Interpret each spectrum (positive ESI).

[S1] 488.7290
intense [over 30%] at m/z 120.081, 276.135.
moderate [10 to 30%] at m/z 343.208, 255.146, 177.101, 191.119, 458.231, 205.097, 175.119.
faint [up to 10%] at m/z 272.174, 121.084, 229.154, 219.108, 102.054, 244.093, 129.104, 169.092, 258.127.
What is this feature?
Small ions: 120.081 C8H10N+, 102.054 C4H8NO2+. Commonly read as 120.081 (phenylalanine immonium), though other structures fit. tR 174 s.

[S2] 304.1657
intense [over 30%] at m/z 146.060 [C9H8NO+ (loss of C7H14N2O2)], 188.068 [C11H10NO2+ (loss of C5H12N2O)], 159.092, 118.065 [C8H8N+ (loss of C8H14N2O3)], 144.080 [C10H10N+ (loss of C6H12N2O3)].
moderate [10 to 30%] at m/z 110.071 [C5H8N3+ (loss of C11H14O3)], 93.044 [C5H5N2+], 112.087 [C5H10N3+ (loss of C11H12O3)], 120.079 [C8H10N+ (loss of C8H12N2O3)], 132.080 [C9H10N+ (loss of C7H12N2O3)], 189.075, 129.099, 170.063, 147.065, 166.063, 142.062, 130.067, 84.081 [C5H10N+].
What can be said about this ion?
[M+H]+ of C16H21N3O3; a weak lead is tryptophylvaline, CC(C)C(NC(=O)C(N)Cc1c[nH]c2ccccc12)C(=O)O or something close to it. This scan alone may not settle the call. Estimated probability 0.53. tR 189 s.
Possible structures for C16H21N3O3 [M+H]+ (probability): tryptophylvaline, CC(C)C(NC(=O)C(N)Cc1c[nH]c2ccccc12)C(=O)O 0.53; something else 0.47

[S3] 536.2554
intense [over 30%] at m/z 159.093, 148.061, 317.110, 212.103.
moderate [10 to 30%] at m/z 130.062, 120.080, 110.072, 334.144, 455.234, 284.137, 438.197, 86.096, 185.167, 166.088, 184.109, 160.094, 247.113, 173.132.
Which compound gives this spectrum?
Small ions: 173.132 C13H17+, 86.096 C5H12N+. tR 241 s.

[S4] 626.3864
intense [over 30%] at m/z 186.124 [C8H16N3O2+], 129.101 [C6H13N2O+], 623.031, 197.127 [C10H17N2O2+], 169.133 [C9H17N2O+].
moderate [10 to 30%] at m/z 328.224, 624.034, 281.157, 626.382 [C29H52N7O8+ (precursor)], 84.081 [C5H10N+].
faint [up to 10%] at m/z 187.127, 495.295, 130.104, 396.232, 173.127 [C8H17N2O2+], 86.094, 541.019, 559.017.
Identity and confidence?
Likely formula C29H51N7O8 ([M+H]+, ion C29H52N7O8+). Estimated probability 0.82. tR 200 s.

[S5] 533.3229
intense [over 30%] at m/z 126.021 [C2H8NO3S+], 337.253, 355.260, 462.269, 518.217, 208.060 [C10H10NO4+], 480.275 [C26H42NO5S+ (loss of 2 H2O + NH3)], 159.117 [C12H15+].
moderate [10 to 30%] at m/z 161.130, 319.241, 481.279, 177.129 [C9H21OS+], 147.115 [C11H15+], 175.146 [C13H19+], 199.145, 300.122, 338.260.
faint [up to 10%] at m/z 197.129 [C10H17N2O2+].
Best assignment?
Likely formula C26H45NO7S ([M+NH4]+, ion C26H49N2O7S+). Class: Steroids and steroid derivatives. Estimated probability 0.94. tR 253 s.
Possible structures for C26H45NO7S [M+NH4]+ (probability): taurohyocholic acid, CC(CCC(=O)NCCS(=O)(=O)O)C1CCC2C3C(O)C(O)C4CC(O)CCC4(C)C3CCC12C 0.27; CC(CCC(=O)NCCS(=O)(=O)O)C1CCC2C3(O)CCC4CC(O)CCC4(C)C3CC(O)C12C 0.05; CC(CCC(=O)NCCS(=O)(=O)O)C1CCC2(O)C3C(O)CC4CC(O)CCC4(C)C3CCC12C 0.04; something else 0.64

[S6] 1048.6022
intense [over 30%] at m/z 480.277, 1031.587 [C52H91N2O14S2+ (loss of NH3)], 498.286, 532.290, 1032.587 [C51H90N3O14S2+ (loss of CH4)], 516.298.
moderate [10 to 30%] at m/z 481.271, 462.271, 1033.592, 533.324, 482.271, 538.279, 533.291, 463.265.
faint [up to 10%] at m/z 518.290, 1034.585, 450.267, 496.276.
What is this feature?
Tentative composition C52H94N3O14S2+. This ion alone may not settle the call. Estimated probability 0.89. tR 258 s.

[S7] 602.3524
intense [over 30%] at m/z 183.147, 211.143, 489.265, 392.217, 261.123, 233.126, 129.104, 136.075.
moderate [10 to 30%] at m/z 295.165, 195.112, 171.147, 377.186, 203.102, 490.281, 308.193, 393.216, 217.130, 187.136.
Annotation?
Unknown. tR 242 s.

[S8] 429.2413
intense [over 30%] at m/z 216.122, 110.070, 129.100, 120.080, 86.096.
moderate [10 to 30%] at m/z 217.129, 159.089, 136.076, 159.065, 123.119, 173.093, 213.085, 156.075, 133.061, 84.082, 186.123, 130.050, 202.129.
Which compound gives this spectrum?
Small ions: 136.076 C8H10NO+, 120.080 C8H10N+, 86.096 C5H12N+. Commonly read as 136.076 (tyrosine immonium), 120.080 (phenylalanine immonium), 86.096 (leucine or isoleucine immonium), though other structures fit. tR 225 s.

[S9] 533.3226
intense [over 30%] at m/z 126.021, 337.251, 462.259, 355.259, 480.271, 161.132 [C12H17+], 518.226, 159.116 [C12H15+].
moderate [10 to 30%] at m/z 319.240, 356.262 [C20H38NO2S+ (loss of C6H11NO5)], 208.064 [C7H14NO4S+], 147.117 [C11H15+], 185.131 [C14H17+], 338.252, 175.114 [C9H19OS+], 481.285, 127.022, 288.125 [C13H22NO4S+].
Identity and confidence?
Likely formula C26H45NO7S ([M+NH4]+, ion C26H49N2O7S+). Class: Steroids and steroid derivatives. Estimated probability 0.92. tR 254 s.
Possible structures for C26H45NO7S [M+NH4]+ (probability): taurohyocholic acid, CC(CCC(=O)NCCS(=O)(=O)O)C1CCC2C3C(O)C(O)C4CC(O)CCC4(C)C3CCC12C 0.27; CC(CCC(=O)NCCS(=O)(=O)O)C1CCC2C3(O)CCC4CC(O)CCC4(C)C3CC(O)C12C 0.05; CC(CCC(=O)NCCS(=O)(=O)O)C1CCC2(O)C3C(O)CC4CC(O)CCC4(C)C3CCC12C 0.04; something else 0.64

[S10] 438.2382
intense [over 30%] at m/z 147.043 [C9H7O2+], 204.102 [C12H14NO2+].
moderate [10 to 30%] at m/z 275.177 [C21H23+ (loss of C4H9N3O4)], 120.082, 205.102, 292.202 [C16H26N3O2+ (loss of C9H6O2)].
faint [up to 10%] at m/z 110.072, 256.064, 119.047, 129.099, 187.104, 112.086 [C5H10N3+], 148.049, 159.085, 147.114, 136.077, 84.044 [C4H6NO+], 221.125.
What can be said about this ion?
[M+H]+ of C25H31N3O4; best candidate, uncertain: Dicoumaroyl Spermidine, O=C(C=Cc1ccc(O)cc1)NCCCCNCCCNC(=O)C=Cc1ccc(O)cc1. Estimated probability 0.56. tR 217 s.
Possible structures for C25H31N3O4 [M+H]+ (probability): Dicoumaroyl Spermidine, O=C(C=Cc1ccc(O)cc1)NCCCCNCCCNC(=O)C=Cc1ccc(O)cc1 0.56; O=C1CC(c2ccc(O)cc2)NCCCN(C(=O)C=Cc2ccc(O)cc2)CCCCN1 0.14; something else 0.30

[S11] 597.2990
intense [over 30%] at m/z 337.270 [C21H37O3+], 338.280.
moderate [10 to 30%] at m/z 155.012, 261.036, 263.233 [C18H31O+], 98.985, 151.138.
faint [up to 10%] at m/z 109.098, 173.018, 95.085 [C7H11+], 184.068, 383.325, 283.017, 175.147 [C13H19+], 117.065, 225.167, 335.080, 207.155.
Which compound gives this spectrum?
Tentatively the lipid LPI 18:2 (C27H49O12P, [M+H]+). This scan alone may not settle the call. Estimated probability 0.60. tR 379 s.

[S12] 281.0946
intense [over 30%] at m/z 120.080 [C8H10N+ (loss of C5H7NO3S)].
moderate [10 to 30%] at m/z 132.082, 88.020 [C3H6NS+ (loss of C10H11NO3)], 103.053 [C8H7+ (loss of C5H10N2O3S)], 130.065 [C9H8N+ (loss of C4H9NO3S)].
faint [up to 10%] at m/z 110.073, 190.066, 115.055, 158.100, 91.055 [C7H7+ (loss of C6H10N2O3S)].
Which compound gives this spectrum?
[M+H]+ of C13H16N2O3S; a weak lead is 3-phenyl-2-(1,3-thiazolidine-4-carbonylamino)propanoic acid, O=C(O)C(Cc1ccccc1)NC(=O)C1CSCN1 or something close to it. Class: Carboxylic acids and derivatives. Estimated probability 0.68. tR 187 s.
Possible structures for C13H16N2O3S [M+H]+ (probability): 3-phenyl-2-(1,3-thiazolidine-4-carbonylamino)propanoic acid, O=C(O)C(Cc1ccccc1)NC(=O)C1CSCN1 0.68; something else 0.32

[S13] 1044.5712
intense [over 30%] at m/z 480.273, 516.296, 1031.589, 498.289, 481.271, 1032.576.
moderate [10 to 30%] at m/z 532.292, 533.295, 538.283, 500.294, 462.262, 499.293, 482.256, 517.294, 1033.594, 539.280, 1034.583.
faint [up to 10%] at m/z 204.083 [C12H14NS+].
What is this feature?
Tentative composition C52H90N3O14S2+. This ion alone may not settle the call. Estimated probability 0.62. tR 259 s.

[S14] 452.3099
intense [over 30%] at m/z 280.297 [C19H38N+ (loss of C3H9O6P)].
moderate [10 to 30%] at m/z 298.306, 281.295, 184.074, 155.009 [C3H8O5P+].
faint [up to 10%] at m/z 299.309, 313.272 [C19H37O3+ (loss of C3H10NO3P)], 125.000 [C2H6O4P+], 142.021.
Best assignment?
Probably LPE O-17:1, C22H46NO6P, as [M+H]+. Estimated probability 0.87. tR 421 s.

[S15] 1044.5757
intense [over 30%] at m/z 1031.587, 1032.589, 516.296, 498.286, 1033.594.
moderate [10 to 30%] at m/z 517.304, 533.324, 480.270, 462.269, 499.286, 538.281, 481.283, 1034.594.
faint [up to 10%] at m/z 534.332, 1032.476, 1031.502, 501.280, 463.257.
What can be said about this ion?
Likely formula C26H43NO7S ([2M+NH4]+, ion C52H90N3O14S2+). This ion alone may not settle the call. Estimated probability 0.71. tR 274 s.

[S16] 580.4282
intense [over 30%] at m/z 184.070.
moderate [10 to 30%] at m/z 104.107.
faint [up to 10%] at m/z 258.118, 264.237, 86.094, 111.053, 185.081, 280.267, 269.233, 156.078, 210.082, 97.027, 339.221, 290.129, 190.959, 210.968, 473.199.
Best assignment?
Likely formula C30H62NO7P ([M+H]+, ion C30H63NO7P+). tR 368 s.

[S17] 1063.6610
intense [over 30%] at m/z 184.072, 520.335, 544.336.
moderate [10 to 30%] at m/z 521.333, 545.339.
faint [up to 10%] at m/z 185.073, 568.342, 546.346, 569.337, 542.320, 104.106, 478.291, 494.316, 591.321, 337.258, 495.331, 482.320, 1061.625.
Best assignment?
Tentative composition C52H100N2NaO14P2+. The selected precursor is its M+2 isotope peak. tR 384 s.

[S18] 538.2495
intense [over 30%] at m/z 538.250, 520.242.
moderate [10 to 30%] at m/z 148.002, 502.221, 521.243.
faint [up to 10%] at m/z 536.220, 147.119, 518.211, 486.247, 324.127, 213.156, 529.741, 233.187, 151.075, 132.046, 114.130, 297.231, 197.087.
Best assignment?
Ranked ion formulas (unconfirmed): C30H34F2N3O4+ (score 0.17, explains 73%). Losses from the precursor: H2O to 520.242. tR 303 s.

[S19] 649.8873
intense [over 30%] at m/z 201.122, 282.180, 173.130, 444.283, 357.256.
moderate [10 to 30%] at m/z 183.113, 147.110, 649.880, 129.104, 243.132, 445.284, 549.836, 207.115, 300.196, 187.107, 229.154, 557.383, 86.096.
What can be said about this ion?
Small ions: 86.096 C5H12N+. tR 237 s.

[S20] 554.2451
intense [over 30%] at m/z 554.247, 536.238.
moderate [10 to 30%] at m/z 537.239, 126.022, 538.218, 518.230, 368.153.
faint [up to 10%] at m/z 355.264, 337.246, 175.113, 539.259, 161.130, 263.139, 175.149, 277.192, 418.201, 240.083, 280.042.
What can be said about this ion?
Ranked ion formulas (unconfirmed): C25H42NNaO9P+ (score 0.36, explains 84%). Losses from the precursor: H2O to 536.238. tR 257 s.

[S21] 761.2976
intense [over 30%] at m/z 299.137 [C17H19N2O3+], 475.170.
moderate [10 to 30%] at m/z 300.136.
faint [up to 10%] at m/z 476.173.
Best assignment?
[M+H]+ of C39H44N4O12; a weak lead is Bilirubin glucuronide, C=CC1=C(C)C(=Cc2[nH]c(Cc3[nH]c(C=C4NC(=O)C(C)=C4C=C)c(C)c3CCC(=O)O)c(CCC(=O)OC3OC(C(=O)O)C(O)C(O)C3O)c2C)NC1=O or something close to it. Class: Tetrapyrroles and derivatives. Estimated probability 0.52. tR 343 s.
Possible structures for C39H44N4O12 [M+H]+ (probability): Bilirubin glucuronide, C=CC1=C(C)C(=Cc2[nH]c(Cc3[nH]c(C=C4NC(=O)C(C)=C4C=C)c(C)c3CCC(=O)O)c(CCC(=O)OC3OC(C(=O)O)C(O)C(O)C3O)c2C)NC1=O 0.23; mono(glucosyluronic acid)bilirubin, C=CC1=C(C)C(=Cc2[nH]c(Cc3[nH]c(C=C4NC(=O)C(C)=C4C=C)c(C)c3CCC(=O)OC3OC(C(=O)O)C(O)C(O)C3O)c(CCC(=O)O)c2C)NC1=O 0.21; C=CC1=C(C)C(=Cc2[nH]c(Cc3[nH]c(C=C4NC(=O)C(C)=C4C=C)c(C)c3CCC(=O)O)c(CCC(=O)OC3C(O)C(O)OC(C(=O)O)C3O)c2C)NC1=O 0.03; C=CC1=C(C)C(=Cc2[nH]c(Cc3[nH]c(C=C4NC(=O)C(C)=C4C=C)c(C)c3CCC(=O)O)c(CCC(=O)OC3C(O)OC(C(=O)O)C(O)C3O)c2C)NC1=O 0.03; something else 0.50

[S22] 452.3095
intense [over 30%] at m/z 280.297 [C19H38N+ (loss of C3H9O6P)].
moderate [10 to 30%] at m/z 298.311 [C19H40NO+ (loss of C3H7O5P)], 281.302.
faint [up to 10%] at m/z 378.273 [C19H41NO4P+ (loss of C3H6O2)], 109.099, 85.085, 313.271 [C19H37O3+ (loss of C3H10NO3P)], 184.065.
What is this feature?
Tentatively the lipid LPE O-17:1 (C22H46NO6P, [M+H]+). Estimated probability 0.60. tR 419 s.

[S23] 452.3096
intense [over 30%] at m/z 280.296 [C19H38N+ (loss of C3H9O6P)].
moderate [10 to 30%] at m/z 298.312, 281.297, 98.984 [H4O4P+], 280.261 [C18H34NO+ (loss of C4H13O5P)], 104.107 [C5H14NO+].
faint [up to 10%] at m/z 172.107, 114.002, 452.303, 121.058, 435.242, 107.086 [C8H11+], 120.083, 234.976, 240.095, 282.311, 155.012, 222.138.
What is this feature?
Tentatively the lipid LPE O-17:1 (C22H46NO6P, [M+H]+). Estimated probability 0.79. tR 424 s.

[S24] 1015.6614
intense [over 30%] at m/z 184.071 [C5H15NO4P+], 520.341, 496.333.
moderate [10 to 30%] at m/z 1015.668 [C50H101N2O14P2+ (precursor)], 521.338, 497.339, 313.265, 454.293, 522.327.
faint [up to 10%] at m/z 519.321, 185.070 [C11H9N2O+], 104.104, 455.308, 338.291, 337.269 [C16H37N2O5+], 436.283, 282.278 [C18H36NO+], 1013.652.
Which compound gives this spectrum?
Tentatively the lipid LPC 17:1 (C25H50NO7P, [2M+H]+). This ion alone may not settle the call. Estimated probability 0.59. tR 396 s.

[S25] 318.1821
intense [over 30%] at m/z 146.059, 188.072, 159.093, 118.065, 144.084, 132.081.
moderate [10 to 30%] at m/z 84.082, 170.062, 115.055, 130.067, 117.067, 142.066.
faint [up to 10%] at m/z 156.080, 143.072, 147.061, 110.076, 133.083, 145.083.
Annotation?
Small ions: 156.080 C11H10N+, 132.081 C9H10N+, 118.065 C8H8N+. tR 213 s.

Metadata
Source: Mus musculus
MS platform: maXis
Preparation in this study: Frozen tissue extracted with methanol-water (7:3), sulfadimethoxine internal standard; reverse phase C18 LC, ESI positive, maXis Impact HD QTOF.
Extract: methanol-water (7:3)
Background: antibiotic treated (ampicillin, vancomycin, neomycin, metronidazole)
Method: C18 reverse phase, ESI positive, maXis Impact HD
Health: healthy
Material: stomach
Treatment: gavage of Tyrosocholic acid
Data set: Antibiotic Mice All Tissue
MassIVE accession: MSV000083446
